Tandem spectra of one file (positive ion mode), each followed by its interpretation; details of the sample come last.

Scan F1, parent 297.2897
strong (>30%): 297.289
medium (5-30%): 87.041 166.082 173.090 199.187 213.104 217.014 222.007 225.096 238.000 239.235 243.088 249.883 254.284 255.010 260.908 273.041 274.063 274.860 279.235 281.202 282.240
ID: Best ion formula, uncertain: C18H37N2O+. This scan alone may not settle the call. Some main peaks are unassigned, so the spectrum may be mixed. Elutes at 5.7 min.

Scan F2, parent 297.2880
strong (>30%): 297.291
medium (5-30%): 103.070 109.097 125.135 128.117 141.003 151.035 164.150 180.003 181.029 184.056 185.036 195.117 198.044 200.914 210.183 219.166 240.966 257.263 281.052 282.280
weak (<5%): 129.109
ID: Best ion formula, uncertain: C18H37N2O+. This scan alone may not settle the call. Some main peaks are unassigned, so the spectrum may be mixed. Elutes at 5.7 min.

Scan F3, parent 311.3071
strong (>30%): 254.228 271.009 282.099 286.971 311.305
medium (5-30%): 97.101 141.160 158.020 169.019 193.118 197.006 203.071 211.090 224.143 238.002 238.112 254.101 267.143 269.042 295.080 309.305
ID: Best ion formula, uncertain: C19H39N2O+. This scan alone may not settle the call. Some main peaks are unassigned, so the spectrum may be mixed. Elutes at 5.9 min.

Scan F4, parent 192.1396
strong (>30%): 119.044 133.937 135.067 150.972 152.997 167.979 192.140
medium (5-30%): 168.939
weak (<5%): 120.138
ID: Best ion formula, uncertain: C12H18NO+. This scan alone may not settle the call. Elutes at 6.3 min.

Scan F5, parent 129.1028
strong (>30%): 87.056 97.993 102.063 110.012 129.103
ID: C6H13N2O+; most likely C6H12N2O as [M+H]+. No structure assigned. Elutes at 6.4 min.

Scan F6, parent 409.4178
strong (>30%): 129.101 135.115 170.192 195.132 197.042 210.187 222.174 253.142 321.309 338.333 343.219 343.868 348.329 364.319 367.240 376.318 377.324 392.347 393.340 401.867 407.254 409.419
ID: Not annotated. Elutes at 7.3 min.

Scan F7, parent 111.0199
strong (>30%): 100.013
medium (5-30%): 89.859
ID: Best ion formula, uncertain: C2H8O3P+. This scan alone may not settle the call. Elutes at 7.6 min.

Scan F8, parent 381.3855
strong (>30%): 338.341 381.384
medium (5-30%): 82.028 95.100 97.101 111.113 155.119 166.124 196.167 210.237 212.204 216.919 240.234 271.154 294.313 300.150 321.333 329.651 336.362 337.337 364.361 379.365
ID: Best ion formula, uncertain: C24H49N2O+. Elutes at 8.5 min.

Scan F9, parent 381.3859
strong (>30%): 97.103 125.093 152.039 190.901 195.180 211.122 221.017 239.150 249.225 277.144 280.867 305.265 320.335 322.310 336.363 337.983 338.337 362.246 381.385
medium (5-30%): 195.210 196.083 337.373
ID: Neutral losses: CH3NO to 336.363. Elutes at 8.5 min.

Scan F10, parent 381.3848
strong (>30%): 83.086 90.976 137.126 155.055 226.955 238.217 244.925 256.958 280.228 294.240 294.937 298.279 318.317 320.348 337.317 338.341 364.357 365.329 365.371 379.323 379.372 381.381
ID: Neutral losses: NH3 to 364.357. Elutes at 9.2 min.

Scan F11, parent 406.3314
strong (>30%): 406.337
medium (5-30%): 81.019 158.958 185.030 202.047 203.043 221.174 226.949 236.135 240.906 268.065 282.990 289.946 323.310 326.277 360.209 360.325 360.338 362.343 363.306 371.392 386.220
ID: Neutral losses: CO2 to 362.343, CH2O2 to 360.325. Elutes at 9.6 min.

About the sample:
MS platform: maXis
Run type: blank
Method: C18 reversed-phase, positive mode, maXis
Study: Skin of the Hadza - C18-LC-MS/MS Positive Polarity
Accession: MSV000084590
